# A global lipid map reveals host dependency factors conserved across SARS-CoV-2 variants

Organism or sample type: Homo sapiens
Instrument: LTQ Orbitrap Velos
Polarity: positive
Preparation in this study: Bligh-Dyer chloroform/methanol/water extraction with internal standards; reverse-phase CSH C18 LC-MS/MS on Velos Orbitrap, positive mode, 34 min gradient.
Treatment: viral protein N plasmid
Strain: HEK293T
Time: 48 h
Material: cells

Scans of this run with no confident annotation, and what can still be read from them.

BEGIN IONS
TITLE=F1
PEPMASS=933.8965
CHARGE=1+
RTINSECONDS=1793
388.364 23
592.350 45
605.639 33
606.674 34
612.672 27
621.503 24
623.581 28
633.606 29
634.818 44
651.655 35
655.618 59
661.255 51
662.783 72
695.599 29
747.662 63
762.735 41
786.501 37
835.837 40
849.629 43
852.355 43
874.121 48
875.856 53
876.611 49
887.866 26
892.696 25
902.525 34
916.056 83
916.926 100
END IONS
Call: Tentative composition C59H117N2O5+. Another ion of the same compound would help confirm this.

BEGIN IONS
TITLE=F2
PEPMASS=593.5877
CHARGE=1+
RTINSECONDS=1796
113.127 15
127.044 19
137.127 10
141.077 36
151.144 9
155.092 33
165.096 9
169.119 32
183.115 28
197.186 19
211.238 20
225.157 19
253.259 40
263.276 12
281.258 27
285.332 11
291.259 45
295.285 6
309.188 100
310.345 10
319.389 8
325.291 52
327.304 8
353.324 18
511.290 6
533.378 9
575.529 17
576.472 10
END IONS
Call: Tentative composition C39H77O3+. This scan alone may not settle the call. Some main peaks are unassigned, so the spectrum may be mixed.

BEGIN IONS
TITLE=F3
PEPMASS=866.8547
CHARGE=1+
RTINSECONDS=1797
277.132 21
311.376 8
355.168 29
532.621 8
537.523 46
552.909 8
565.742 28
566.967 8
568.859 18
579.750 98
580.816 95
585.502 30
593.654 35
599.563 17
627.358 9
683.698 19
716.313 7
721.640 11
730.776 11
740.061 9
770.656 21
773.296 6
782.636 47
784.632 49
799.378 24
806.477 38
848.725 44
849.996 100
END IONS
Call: Tentative composition C55H112NO5+. This scan alone may not settle the call.

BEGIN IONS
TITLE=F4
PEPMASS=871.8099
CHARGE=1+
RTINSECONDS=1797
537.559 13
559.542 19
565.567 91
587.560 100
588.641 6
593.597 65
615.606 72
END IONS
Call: Tentative composition C55H108NaO5+. Another ion of the same compound would help confirm this. (p = 0.67).
Peak assignments: 615.606 C40H80NaO2+; 587.560 C36H75O5+; 559.542 C36H72NaO2+

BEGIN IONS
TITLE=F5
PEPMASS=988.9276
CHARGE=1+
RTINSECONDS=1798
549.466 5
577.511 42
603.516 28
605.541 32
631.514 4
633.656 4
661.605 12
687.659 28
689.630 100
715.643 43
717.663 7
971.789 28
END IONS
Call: Composition C63H122NO6+; not identified further.

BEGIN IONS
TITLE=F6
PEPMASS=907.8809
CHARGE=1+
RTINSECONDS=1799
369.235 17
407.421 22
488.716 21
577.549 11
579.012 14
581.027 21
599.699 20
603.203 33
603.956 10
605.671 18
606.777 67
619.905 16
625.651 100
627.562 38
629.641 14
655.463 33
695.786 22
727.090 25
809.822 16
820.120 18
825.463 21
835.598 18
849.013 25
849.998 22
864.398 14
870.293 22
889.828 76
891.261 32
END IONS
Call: A weak lead: Cer 57:2;O4, C57H111NO5, [M+NH4]+.

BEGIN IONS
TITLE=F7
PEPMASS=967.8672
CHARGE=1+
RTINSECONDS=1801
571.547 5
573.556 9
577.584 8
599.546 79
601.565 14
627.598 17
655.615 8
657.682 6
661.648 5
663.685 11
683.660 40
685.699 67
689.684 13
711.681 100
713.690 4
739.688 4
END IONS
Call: Composition C61H116NaO6+; not identified further. Another ion of the same compound would help confirm this.

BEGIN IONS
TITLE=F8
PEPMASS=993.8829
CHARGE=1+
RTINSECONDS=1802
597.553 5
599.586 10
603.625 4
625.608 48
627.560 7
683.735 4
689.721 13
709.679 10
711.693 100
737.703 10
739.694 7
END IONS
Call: Composition C63H118NaO6+; not identified further. This scan alone may not settle the call.

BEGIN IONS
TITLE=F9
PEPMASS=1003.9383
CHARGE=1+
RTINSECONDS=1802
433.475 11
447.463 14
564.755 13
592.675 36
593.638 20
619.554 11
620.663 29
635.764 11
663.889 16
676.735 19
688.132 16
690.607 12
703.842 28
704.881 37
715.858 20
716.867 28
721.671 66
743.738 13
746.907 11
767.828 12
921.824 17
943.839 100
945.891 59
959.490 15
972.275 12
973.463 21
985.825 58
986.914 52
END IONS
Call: Tentative composition C63H123N2O6+. Another ion of the same compound would help confirm this.

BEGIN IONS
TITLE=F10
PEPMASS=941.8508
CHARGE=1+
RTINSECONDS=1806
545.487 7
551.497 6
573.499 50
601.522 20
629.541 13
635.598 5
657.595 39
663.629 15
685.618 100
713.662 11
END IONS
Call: Composition C59H114NaO6+; not identified further. This scan alone may not settle the call.

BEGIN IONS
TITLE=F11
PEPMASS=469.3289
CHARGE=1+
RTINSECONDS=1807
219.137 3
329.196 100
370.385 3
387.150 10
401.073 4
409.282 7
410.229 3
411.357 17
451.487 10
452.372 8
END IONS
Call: Tentative composition C28H46NaO4+. This scan alone may not settle the call. Some main peaks are unassigned, so the spectrum may be mixed.

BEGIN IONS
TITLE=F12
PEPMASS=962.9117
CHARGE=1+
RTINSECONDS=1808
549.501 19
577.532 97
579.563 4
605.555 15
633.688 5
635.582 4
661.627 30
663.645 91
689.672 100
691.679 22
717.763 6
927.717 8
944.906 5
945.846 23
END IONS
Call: Tentative composition C61H120NO6+. This scan alone may not settle the call.

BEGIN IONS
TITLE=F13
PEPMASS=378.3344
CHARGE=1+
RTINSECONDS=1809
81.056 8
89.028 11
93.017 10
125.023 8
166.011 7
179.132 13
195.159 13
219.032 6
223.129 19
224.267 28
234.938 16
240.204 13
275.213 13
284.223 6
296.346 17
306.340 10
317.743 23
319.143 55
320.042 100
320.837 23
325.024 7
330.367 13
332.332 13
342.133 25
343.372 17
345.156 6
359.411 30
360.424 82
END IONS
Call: Tentative composition C22H45NNaO2+. Another ion of the same compound would help confirm this. Some main peaks are unassigned, so the spectrum may be mixed.

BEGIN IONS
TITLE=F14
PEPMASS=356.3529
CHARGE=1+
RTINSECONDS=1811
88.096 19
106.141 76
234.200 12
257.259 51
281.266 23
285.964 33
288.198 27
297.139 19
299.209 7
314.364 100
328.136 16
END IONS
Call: Tentative composition C22H46NO2+. Some main peaks are unassigned, so the spectrum may be mixed.

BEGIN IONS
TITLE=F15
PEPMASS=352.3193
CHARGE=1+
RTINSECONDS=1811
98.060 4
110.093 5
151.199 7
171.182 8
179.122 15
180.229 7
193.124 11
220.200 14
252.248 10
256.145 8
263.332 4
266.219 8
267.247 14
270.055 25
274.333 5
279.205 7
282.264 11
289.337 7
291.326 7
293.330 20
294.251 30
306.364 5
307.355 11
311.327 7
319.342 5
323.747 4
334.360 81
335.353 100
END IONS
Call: Tentative composition C20H43NNaO2+. Another ion of the same compound would help confirm this. Some main peaks are unassigned, so the spectrum may be mixed.

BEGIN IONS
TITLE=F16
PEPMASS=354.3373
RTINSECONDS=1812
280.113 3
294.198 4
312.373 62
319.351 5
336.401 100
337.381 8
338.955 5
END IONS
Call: Tentative composition C22H44NO2+. This scan alone may not settle the call. Some main peaks are unassigned, so the spectrum may be mixed.

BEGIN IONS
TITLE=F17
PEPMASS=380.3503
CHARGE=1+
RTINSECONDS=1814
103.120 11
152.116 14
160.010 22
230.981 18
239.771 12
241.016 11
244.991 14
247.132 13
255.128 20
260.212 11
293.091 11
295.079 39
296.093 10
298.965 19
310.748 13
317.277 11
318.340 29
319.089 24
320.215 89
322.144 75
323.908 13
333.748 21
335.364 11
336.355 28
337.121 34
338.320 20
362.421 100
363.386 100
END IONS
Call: Composition C22H47NNaO2+; not identified further. Another ion of the same compound would help confirm this. Some main peaks are unassigned, so the spectrum may be mixed.

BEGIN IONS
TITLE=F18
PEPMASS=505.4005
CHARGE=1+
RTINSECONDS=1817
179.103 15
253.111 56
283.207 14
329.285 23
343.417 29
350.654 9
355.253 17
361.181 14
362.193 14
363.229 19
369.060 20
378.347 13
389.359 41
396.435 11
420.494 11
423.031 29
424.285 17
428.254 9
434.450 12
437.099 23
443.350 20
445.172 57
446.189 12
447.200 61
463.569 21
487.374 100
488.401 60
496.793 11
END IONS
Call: Tentative composition C30H53N2O4+. This scan alone may not settle the call. Some main peaks are unassigned, so the spectrum may be mixed.

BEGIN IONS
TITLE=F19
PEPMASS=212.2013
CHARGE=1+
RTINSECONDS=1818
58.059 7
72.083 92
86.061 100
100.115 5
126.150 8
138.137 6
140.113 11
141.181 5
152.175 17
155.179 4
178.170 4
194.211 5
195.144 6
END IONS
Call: Tentative composition C13H26NO+. This scan alone may not settle the call. Some main peaks are unassigned, so the spectrum may be mixed.
